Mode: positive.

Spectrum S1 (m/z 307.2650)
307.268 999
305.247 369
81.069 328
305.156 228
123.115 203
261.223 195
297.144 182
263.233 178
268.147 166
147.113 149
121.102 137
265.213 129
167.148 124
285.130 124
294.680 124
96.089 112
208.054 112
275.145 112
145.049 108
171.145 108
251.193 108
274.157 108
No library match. No formula scored well. Precursor loses C2H6O to 261.223. By mass alone: 121.102 C9H13+. tR 563 s.

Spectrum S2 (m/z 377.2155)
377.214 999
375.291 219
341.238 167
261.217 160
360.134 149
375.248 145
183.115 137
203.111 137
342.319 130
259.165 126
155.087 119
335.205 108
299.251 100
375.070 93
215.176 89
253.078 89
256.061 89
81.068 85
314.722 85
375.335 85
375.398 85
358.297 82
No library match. No formula scored well. Precursor loses HCl to 341.238, C2H2O to 335.205. tR 583 s.

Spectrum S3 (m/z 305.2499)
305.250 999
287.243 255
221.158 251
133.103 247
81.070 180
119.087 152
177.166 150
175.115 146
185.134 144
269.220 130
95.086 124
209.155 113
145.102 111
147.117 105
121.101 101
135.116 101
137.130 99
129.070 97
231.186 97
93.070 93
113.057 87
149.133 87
Ion formula probably C20H33O2+. tR 584 s.

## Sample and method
Organism: Mus musculus
MS platform: maXis
Preparation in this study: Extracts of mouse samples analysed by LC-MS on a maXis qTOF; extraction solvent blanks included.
Model: MUP-uPA
Genotype: Cd8a knockout
Dataset: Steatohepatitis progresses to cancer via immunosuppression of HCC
